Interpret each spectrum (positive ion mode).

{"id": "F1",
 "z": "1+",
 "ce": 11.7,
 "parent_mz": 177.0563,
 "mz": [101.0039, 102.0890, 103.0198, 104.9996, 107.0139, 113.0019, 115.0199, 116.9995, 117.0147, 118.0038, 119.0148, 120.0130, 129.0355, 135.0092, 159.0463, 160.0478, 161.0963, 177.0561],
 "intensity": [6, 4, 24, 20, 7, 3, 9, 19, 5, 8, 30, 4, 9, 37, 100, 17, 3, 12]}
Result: Likely aluminium adduct ion: AlC5H12NO4+. Estimated probability 0.73. RT 1348 s.

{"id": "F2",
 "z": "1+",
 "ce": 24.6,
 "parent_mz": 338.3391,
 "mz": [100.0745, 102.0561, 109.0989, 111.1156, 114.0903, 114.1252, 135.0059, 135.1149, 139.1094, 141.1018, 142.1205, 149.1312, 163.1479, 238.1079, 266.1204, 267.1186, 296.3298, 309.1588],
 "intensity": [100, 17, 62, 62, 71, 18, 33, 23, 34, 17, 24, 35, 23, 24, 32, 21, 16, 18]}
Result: Tentative composition C22H44NO+. This scan alone may not settle the call. Much of the strong signal is not assigned to this ion. RT 1370 s.

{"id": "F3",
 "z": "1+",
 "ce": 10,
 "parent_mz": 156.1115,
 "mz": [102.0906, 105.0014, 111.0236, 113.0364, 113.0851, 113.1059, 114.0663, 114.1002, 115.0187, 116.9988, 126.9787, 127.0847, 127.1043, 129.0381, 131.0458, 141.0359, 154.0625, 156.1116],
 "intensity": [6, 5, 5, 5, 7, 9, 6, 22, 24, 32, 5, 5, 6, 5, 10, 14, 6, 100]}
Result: Precursor loses C2H2O to 114.1002, HNCO to 113.1059. Low-mass fragments fit 102.0906 C5H12NO+. No confident formula. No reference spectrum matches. RT 1334 s.

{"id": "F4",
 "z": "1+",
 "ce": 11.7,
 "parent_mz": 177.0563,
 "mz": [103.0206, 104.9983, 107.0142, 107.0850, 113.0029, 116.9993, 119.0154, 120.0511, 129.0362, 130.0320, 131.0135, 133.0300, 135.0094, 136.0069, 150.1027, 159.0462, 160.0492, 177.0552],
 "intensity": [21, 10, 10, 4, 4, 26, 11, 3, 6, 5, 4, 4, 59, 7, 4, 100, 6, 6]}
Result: Likely aluminium adduct ion: AlC5H12NO4+. Estimated probability 0.73. RT 1378 s.

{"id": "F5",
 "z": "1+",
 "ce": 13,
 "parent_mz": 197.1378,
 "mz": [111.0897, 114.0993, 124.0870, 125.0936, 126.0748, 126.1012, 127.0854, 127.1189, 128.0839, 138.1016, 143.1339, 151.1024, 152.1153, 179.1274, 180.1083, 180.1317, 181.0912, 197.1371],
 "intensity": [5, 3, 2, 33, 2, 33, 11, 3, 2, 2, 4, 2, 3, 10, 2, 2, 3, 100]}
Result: Precursor loses H2O to 179.1274. Formula candidates: C9H17N4O+ 0.84. Top candidate: [M+H]+ of C9H16N4O. If C9H17N4O+: main product ions: 179.1274 C9H15N4+, 138.1016 C7H12N3+, 127.0854 C6H11N2O+, 126.1012 C6H12N3+. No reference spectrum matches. RT 1365 s.

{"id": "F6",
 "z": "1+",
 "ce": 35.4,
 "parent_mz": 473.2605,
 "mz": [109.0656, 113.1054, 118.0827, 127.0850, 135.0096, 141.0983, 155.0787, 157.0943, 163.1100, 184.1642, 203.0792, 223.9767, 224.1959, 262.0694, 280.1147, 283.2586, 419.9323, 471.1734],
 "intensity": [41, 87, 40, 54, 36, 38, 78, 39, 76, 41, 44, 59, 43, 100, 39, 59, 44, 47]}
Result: Low-mass fragments fit 163.1100 C11H15O+. No confident formula. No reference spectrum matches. RT 1374 s.

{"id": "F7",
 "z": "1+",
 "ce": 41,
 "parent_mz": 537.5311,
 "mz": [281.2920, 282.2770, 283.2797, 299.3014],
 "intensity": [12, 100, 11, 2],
 "ion": ["C18H37N2+", "C18H36NO+", "", ""]}
Result: Tentatively N-[2-(hexadecanoylamino)ethyl]hexadecanamide, CCCCCCCCCCCCCCCC(=O)NCCNC(=O)CCCCCCCCCCCCCCC or a related isomer (C34H68N2O2, [M+H]+). Estimated probability 0.68. RT 1345 s.
Candidates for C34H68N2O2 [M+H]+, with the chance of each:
- N-[2-(hexadecanoylamino)ethyl]hexadecanamide, CCCCCCCCCCCCCCCC(=O)NCCNC(=O)CCCCCCCCCCCCCCC (68%)
- other (32%)

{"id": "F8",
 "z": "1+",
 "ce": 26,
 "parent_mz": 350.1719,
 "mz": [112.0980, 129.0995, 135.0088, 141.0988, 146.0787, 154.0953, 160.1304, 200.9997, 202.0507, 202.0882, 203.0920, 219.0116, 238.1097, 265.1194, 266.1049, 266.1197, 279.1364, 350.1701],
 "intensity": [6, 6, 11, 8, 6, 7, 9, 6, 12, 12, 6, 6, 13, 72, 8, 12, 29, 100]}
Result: Formula candidates: C22H24NO3+ 0.16. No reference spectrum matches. RT 1365 s.

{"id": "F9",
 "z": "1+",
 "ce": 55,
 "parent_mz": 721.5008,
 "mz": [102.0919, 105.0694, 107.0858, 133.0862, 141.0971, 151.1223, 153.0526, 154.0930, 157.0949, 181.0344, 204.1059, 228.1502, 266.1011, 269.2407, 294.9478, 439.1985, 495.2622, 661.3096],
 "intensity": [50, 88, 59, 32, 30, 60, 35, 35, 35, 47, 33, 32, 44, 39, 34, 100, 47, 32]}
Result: Low-mass fragments fit 105.0694 C8H9+. No confident formula. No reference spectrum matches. RT 1373 s.

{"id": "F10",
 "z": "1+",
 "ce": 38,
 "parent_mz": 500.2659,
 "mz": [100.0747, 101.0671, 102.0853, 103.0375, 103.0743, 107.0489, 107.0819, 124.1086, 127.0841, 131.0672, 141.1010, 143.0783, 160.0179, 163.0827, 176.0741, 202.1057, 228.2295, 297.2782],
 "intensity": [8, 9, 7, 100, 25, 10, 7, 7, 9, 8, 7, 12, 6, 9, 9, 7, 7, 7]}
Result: Low-mass fragments fit 141.1010 C7H13N2O+, 103.0743 C5H11O2+, 100.0747 C5H10NO+. No confident formula. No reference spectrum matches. RT 1359 s.

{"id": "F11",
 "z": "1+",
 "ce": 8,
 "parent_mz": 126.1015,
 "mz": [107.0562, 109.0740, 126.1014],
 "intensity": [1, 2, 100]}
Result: Tentative composition C6H12N3+. This scan alone may not settle the call. RT 1362 s.

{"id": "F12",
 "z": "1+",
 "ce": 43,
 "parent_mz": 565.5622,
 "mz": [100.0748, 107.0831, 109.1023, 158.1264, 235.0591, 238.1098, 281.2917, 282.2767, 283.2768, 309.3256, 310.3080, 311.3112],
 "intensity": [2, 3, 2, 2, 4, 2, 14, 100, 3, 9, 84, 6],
 "ion": ["", "", "", "", "", "", "", "C18H36NO+", "", "", "C20H40NO+", ""]}
Result: Likely N-[2-(hexadecanoylamino)ethyl]octadecanamide, CCCCCCCCCCCCCCCCCC(=O)NCCNC(=O)CCCCCCCCCCCCCCC or a close isomer (C36H72N2O2, [M+H]+). Estimated probability 0.71. RT 1370 s.
Candidates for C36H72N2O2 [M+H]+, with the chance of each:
- N-[2-(hexadecanoylamino)ethyl]octadecanamide, CCCCCCCCCCCCCCCCCC(=O)NCCNC(=O)CCCCCCCCCCCCCCC (71%)
- other (29%)

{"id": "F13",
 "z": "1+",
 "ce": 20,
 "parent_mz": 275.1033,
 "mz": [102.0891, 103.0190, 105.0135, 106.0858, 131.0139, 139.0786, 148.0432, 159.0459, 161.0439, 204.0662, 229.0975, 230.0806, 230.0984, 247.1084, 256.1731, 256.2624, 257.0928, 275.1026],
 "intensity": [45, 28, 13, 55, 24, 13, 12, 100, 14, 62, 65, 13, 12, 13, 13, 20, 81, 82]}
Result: Precursor loses H2O to 257.0928, CO to 247.1084, CH2O2 to 229.0975. Low-mass fragments fit 106.0858 C4H12NO2+. No confident formula. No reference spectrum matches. RT 1348 s.

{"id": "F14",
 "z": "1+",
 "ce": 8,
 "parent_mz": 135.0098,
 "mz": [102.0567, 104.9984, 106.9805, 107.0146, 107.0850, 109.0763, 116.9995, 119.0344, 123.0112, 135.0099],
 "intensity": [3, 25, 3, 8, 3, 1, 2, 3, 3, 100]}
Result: Precursor loses CO to 107.0146, CH2O to 104.9984. No confident formula. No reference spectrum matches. RT 1337 s.

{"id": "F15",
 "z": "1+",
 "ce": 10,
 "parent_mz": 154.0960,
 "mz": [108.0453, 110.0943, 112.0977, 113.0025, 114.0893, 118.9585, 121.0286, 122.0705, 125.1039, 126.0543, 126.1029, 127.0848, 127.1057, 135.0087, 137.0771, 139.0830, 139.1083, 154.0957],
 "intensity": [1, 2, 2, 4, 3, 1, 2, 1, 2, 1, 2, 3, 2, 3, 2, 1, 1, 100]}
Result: Precursor loses HCN to 127.0848, CH4O to 122.0705. Low-mass fragments fit 122.0705 C6H8N3+. No confident formula. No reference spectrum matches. RT 1375 s.

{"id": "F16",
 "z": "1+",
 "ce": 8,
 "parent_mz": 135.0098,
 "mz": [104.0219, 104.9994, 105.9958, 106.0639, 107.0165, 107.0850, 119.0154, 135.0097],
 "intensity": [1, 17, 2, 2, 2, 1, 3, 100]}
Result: Precursor loses CH2O to 104.9994. Formula candidates: C4H7O3S+ 0.37. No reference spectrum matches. RT 1378 s.

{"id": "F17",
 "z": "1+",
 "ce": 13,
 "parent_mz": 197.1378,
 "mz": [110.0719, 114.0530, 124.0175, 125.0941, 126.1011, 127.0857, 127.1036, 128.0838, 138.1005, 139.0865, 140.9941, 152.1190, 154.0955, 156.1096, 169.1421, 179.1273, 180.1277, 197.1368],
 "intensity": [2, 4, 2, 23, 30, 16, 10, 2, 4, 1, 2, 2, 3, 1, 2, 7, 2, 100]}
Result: Precursor loses H2O to 179.1273. Formula candidates: C9H17N4O+ 0.52. Top candidate: [M+H]+ of C9H16N4O. If C9H17N4O+: main product ions: 179.1273 C9H15N4+, 154.0955 C7H12N3O+, 138.1005 C7H12N3+, 127.0857 C6H11N2O+, 126.1011 C6H12N3+. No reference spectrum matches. RT 1332 s.

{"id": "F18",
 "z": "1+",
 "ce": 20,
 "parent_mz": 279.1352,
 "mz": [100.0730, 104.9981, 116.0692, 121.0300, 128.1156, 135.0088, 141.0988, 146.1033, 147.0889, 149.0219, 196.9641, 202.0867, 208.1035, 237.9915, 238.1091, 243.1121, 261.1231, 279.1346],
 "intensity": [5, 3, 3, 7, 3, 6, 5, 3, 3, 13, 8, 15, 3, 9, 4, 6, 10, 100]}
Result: Low-mass fragments fit 116.0692 C5H10NO2+. No confident formula. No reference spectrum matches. RT 1373 s.

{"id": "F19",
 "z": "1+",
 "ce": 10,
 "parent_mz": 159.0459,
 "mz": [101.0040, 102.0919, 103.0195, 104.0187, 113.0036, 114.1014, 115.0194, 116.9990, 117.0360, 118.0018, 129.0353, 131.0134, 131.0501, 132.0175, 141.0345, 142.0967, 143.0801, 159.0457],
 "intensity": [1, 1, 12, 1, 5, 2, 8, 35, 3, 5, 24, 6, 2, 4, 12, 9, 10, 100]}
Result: Precursor loses H2O to 141.0345, CH2O to 129.0353, C3H6 to 116.9990, C2H6O to 113.0036. No confident formula. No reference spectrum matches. RT 1353 s.

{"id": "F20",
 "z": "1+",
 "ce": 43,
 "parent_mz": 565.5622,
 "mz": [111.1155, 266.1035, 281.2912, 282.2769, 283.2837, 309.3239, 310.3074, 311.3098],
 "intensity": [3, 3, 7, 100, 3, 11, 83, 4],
 "ion": ["", "", "", "C18H36NO+", "", "C20H41N2+", "C20H40NO+", ""]}
Result: Likely N-[2-(hexadecanoylamino)ethyl]octadecanamide, CCCCCCCCCCCCCCCCCC(=O)NCCNC(=O)CCCCCCCCCCCCCCC or a close isomer (C36H72N2O2, [M+H]+). Estimated probability 0.72. RT 1337 s.
Candidates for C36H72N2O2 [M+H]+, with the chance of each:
- N-[2-(hexadecanoylamino)ethyl]octadecanamide, CCCCCCCCCCCCCCCCCC(=O)NCCNC(=O)CCCCCCCCCCCCCCC (72%)
- other (28%)

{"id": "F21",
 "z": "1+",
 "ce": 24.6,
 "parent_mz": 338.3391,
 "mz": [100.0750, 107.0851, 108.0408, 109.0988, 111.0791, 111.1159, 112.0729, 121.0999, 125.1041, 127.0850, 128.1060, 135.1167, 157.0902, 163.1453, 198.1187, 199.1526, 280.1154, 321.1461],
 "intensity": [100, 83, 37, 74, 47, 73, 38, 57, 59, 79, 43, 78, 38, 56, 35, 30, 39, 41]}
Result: Tentative composition C22H44NO+. Much of the strong signal is not assigned to this ion. RT 1338 s.

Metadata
Source: Homo sapiens
Mass spectrometer: Agilent 6550 QTOF
Sample: method: HILIC positive mode; material: follicular fluid; fertility status: Control; sample source: Follicular fluid
Dataset: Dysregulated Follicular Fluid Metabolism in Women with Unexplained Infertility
